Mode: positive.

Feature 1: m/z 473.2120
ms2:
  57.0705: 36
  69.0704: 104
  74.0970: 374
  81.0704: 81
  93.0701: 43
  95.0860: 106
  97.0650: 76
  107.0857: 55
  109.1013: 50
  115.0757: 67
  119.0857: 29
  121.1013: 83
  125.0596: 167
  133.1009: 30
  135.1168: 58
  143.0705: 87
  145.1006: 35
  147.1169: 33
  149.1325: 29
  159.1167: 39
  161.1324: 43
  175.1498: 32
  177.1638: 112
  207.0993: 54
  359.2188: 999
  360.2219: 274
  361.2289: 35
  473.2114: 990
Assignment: Small ions: 125.0596 C7H9O2+, 95.0860 C7H11+, 69.0704 C5H9+. No formula scored well. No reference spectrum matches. Elutes at 8.7 min.

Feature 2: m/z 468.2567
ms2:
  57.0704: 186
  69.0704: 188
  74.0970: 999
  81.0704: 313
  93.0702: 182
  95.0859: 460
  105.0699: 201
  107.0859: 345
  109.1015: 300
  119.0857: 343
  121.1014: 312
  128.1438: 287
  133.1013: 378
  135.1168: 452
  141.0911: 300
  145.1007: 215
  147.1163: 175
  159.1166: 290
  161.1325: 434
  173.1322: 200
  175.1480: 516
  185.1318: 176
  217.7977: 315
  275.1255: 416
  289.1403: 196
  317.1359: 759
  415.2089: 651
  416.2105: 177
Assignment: Best ion formula, uncertain: C22H39NNaO8+. This ion alone may not settle the call. Estimated probability 0.87. Elutes at 8.7 min.

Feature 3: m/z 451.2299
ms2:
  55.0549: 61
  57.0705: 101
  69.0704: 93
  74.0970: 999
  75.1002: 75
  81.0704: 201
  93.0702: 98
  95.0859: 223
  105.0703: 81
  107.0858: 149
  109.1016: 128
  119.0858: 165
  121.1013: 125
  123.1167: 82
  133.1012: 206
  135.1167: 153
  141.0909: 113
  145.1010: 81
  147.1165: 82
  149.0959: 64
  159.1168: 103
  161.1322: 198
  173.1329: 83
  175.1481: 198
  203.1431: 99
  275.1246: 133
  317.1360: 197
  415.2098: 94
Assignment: Best ion formula, uncertain: C22H36NaO8+. This ion alone may not settle the call. Estimated probability 0.60. Elutes at 8.7 min.

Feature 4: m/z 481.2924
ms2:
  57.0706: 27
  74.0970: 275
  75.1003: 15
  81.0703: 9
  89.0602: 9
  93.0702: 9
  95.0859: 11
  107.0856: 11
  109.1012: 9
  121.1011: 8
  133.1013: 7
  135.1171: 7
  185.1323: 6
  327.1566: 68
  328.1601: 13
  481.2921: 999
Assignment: Ion formula C28H42NaO5+; adduct and structure open. This ion alone may not settle the call. Elutes at 8.7 min.

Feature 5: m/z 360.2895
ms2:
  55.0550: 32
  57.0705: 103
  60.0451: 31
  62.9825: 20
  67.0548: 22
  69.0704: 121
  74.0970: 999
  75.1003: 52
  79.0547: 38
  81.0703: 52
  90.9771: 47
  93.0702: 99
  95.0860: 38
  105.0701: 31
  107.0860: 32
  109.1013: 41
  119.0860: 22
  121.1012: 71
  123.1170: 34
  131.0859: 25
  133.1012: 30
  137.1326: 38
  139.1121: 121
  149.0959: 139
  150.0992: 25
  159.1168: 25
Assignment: Best ion formula, uncertain: C23H38NO2+. Estimated probability 0.80. Elutes at 8.7 min.

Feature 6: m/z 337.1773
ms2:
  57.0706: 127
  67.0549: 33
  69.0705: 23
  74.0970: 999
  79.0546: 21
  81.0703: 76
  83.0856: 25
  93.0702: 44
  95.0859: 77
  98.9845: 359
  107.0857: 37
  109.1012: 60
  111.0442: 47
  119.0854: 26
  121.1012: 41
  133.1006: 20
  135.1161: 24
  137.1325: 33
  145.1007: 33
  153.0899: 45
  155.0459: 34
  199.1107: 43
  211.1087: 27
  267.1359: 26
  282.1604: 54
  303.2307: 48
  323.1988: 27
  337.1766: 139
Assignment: Ion formula C20H26NaO3+; adduct and structure open. This scan alone may not settle the call. Some main peaks are unassigned, so the spectrum may be mixed. Elutes at 8.8 min.

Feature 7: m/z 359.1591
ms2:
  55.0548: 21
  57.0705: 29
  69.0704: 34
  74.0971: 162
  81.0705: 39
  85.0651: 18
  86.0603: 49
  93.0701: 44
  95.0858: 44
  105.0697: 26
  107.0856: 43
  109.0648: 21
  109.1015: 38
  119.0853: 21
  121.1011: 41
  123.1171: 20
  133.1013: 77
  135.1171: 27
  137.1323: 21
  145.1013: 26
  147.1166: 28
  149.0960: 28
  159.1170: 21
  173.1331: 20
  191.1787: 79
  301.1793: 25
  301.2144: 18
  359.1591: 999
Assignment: Small ions: 95.0858 C7H11+, 93.0701 C7H9+, 86.0603 C4H8NO+. No formula scored well. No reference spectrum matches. Elutes at 8.8 min.

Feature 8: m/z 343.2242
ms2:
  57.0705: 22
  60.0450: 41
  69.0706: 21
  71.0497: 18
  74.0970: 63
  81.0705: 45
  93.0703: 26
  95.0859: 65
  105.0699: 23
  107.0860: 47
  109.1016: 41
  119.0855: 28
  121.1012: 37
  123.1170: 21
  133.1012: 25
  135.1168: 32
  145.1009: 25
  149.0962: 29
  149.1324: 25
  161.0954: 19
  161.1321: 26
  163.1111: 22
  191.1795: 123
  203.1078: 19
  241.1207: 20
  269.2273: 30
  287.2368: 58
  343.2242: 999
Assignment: Best ion formula, uncertain: C20H32NaO3+. This ion alone may not settle the call. Estimated probability 0.84. Elutes at 8.8 min.

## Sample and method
Source given for the study: environmental samples
Mass spectrometer: Q Exactive HF
Preparation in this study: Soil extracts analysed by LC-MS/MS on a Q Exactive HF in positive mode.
Method: positive mode LC-MS/MS, Q Exactive HF
Setting: forest
Material: forest soil
Dataset: Tuebingen Forest Soil Meta-Metabolome
Accession: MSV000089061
